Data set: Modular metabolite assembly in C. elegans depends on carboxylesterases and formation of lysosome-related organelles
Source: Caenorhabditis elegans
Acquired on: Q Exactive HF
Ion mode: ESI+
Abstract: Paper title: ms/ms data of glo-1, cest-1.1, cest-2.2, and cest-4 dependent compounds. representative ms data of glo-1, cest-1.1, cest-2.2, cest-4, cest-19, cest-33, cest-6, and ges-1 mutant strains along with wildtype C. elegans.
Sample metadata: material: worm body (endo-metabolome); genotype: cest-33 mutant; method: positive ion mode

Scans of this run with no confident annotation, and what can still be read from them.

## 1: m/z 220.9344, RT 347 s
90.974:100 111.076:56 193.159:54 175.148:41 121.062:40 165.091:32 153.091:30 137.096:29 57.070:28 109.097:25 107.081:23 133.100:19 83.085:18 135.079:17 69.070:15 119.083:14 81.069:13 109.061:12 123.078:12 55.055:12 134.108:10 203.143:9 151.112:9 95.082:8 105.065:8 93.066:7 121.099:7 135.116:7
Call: Unassigned.

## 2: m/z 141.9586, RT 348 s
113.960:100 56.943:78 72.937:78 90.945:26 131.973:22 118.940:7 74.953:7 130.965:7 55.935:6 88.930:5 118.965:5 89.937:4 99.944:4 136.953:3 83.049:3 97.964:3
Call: Reads as inorganic or metal-containing ion.

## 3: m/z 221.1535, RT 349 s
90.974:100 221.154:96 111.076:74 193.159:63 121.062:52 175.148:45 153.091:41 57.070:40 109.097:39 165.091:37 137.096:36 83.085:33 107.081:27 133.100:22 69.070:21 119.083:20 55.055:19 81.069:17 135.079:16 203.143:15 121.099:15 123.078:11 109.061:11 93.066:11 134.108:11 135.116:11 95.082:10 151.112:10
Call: Tentative composition C14H21O2+. The call may need more than this one scan.
Peak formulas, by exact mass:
m/z 55.055 C4H7+
m/z 57.070 C4H9+
m/z 69.070 C5H9+
m/z 81.069 C6H9+
m/z 83.085 C6H11+
m/z 133.100 C10H13+
m/z 134.108 C10H14+•
m/z 135.079 C9H11O+
m/z 135.116 C10H15+
m/z 137.096 C9H13O+
m/z 151.112 C10H15O+
m/z 153.091 C9H13O2+
m/z 165.091 C10H13O2+
m/z 175.148 C13H19+
m/z 193.159 C13H21O+
m/z 203.143 C14H19O+
m/z 221.154 precursor
Candidates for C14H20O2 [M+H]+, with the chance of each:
2,6-Di-tert-butyl-1,4-benzoquinone, CC(C)(C)C1=CC(=O)C=C(C(C)(C)C)C1=O, p=45%
3,5-Di-tert-butyl-o-benzoquinone, CC(C)(C)C1=CC(=O)C(=O)C(C(C)(C)C)=C1, p=5%
CC(C)(C)C1=CC(=O)C(C(C)(C)C)=CC1=O, p=5%
something else, p=45%

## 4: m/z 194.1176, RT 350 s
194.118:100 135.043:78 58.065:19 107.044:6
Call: Tentatively (4-carboxyphenyl)methyl-trimethylazanium, C[N+](C)(C)Cc1ccc(C(=O)O)cc1 (C11H16NO2, [M]+).
Peak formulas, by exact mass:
m/z 58.065 C3H8N+
m/z 135.043 C8H7O2+
m/z 194.118 precursor
Candidates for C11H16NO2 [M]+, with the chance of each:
(4-carboxyphenyl)methyl-trimethylazanium, C[N+](C)(C)Cc1ccc(C(=O)O)cc1, p=58%
(3-carboxyphenyl)methyl-trimethylazanium, C[N+](C)(C)Cc1cccc(C(=O)O)c1, p=6%
something else, p=36%

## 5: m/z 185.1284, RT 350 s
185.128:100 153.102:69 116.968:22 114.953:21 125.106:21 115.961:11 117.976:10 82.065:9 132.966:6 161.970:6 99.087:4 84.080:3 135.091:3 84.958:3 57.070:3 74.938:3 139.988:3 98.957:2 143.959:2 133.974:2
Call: Tentative composition C9H17N2O2+.

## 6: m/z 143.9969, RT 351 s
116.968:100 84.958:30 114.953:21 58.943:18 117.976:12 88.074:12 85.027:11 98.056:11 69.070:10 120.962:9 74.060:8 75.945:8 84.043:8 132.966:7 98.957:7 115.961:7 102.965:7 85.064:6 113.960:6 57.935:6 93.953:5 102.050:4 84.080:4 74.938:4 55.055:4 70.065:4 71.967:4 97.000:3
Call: Reads as inorganic or metal-containing ion. A better scan would help confirm this.

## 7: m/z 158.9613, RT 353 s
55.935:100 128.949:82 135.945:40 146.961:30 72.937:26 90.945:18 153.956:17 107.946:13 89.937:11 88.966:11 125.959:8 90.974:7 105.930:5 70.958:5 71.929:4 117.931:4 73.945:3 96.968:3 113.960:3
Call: Reads as inorganic or metal-containing ion.

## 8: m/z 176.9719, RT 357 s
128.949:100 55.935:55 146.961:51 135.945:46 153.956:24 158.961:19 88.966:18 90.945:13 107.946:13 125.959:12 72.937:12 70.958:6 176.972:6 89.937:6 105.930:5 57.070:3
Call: Reads as inorganic or metal-containing ion.

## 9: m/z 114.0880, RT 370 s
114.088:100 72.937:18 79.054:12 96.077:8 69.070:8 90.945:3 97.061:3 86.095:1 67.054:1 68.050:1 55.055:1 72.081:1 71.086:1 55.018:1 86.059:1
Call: Neutral losses: NH3 to 97.061, H2O to 96.077.

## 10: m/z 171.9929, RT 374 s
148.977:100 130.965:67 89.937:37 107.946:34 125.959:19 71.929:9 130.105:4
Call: Reads as inorganic or metal-containing ion.

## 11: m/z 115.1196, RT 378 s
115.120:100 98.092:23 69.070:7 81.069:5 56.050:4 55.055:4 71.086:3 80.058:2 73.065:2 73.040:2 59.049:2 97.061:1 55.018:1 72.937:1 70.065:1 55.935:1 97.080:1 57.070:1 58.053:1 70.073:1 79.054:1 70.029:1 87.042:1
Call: Neutral losses: NH3 to 98.092.

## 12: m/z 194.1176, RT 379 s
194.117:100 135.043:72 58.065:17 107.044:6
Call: Tentatively (4-carboxyphenyl)methyl-trimethylazanium, C[N+](C)(C)Cc1ccc(C(=O)O)cc1 (C11H16NO2, [M]+).
Peak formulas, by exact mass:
m/z 58.065 C3H8N+
m/z 135.043 C8H7O2+
m/z 194.117 precursor
Candidates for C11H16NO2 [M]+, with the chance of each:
(4-carboxyphenyl)methyl-trimethylazanium, C[N+](C)(C)Cc1ccc(C(=O)O)cc1, p=58%
(3-carboxyphenyl)methyl-trimethylazanium, C[N+](C)(C)Cc1cccc(C(=O)O)c1, p=6%
something else, p=36%

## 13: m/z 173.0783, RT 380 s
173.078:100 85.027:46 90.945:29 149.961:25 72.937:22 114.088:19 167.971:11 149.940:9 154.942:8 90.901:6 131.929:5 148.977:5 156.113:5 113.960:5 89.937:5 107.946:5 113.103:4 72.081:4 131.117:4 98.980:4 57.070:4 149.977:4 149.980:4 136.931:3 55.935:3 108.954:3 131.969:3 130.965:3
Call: Tentative composition C6H14NaO4+. The call may need more than this one scan.

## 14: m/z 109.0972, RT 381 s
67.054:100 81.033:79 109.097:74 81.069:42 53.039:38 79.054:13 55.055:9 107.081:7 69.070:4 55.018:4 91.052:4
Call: Fragments with one fitting formula: 107.081 C3H11N2O2+.

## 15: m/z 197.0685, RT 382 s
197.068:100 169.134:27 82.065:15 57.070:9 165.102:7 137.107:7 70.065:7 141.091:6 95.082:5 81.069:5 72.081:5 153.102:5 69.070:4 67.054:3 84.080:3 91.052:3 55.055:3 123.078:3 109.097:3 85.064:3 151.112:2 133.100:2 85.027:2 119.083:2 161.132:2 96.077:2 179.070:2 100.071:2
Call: Composition C10H10N2NaO+; not identified further. Another ion of the same compound would help confirm this.

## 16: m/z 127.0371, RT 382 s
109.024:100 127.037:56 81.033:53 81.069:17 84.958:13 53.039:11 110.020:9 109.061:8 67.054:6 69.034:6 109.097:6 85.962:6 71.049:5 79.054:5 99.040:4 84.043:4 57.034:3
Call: Fragments with one fitting formula: 81.033 C5H5O+.

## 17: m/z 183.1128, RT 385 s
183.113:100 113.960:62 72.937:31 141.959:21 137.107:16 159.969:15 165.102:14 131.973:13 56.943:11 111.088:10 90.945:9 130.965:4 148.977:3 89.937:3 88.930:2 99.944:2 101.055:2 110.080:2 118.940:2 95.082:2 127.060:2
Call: Reads as inorganic or metal-containing ion.

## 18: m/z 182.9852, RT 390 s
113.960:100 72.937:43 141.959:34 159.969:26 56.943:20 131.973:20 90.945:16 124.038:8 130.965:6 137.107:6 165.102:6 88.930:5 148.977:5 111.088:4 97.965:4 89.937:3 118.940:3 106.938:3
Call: Reads as inorganic or metal-containing ion.

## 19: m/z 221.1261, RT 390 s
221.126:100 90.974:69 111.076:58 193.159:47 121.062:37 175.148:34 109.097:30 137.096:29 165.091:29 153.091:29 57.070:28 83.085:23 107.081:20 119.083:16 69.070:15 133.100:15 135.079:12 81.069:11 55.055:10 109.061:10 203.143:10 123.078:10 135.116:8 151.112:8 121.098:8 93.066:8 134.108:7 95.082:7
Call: Composition C10H18N2NaO2+; not identified further. Another ion of the same compound would help confirm this.
Peak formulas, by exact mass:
m/z 55.055 C4H7+
m/z 57.070 C4H9+
m/z 69.070 C5H9+
m/z 81.069 C6H9+
m/z 83.085 C6H11+
m/z 107.081 C3H11N2O2+
m/z 121.062 C6H10NaO+
m/z 123.078 C6H12NaO+
m/z 133.100 C10H13+
m/z 134.108 C10H14+•
m/z 135.079 C9H11O+
m/z 135.116 C10H15+
m/z 137.096 C9H13O+
m/z 151.112 C10H15O+
m/z 153.091 C9H13O2+
m/z 165.091 C10H13O2+
m/z 221.126 precursor
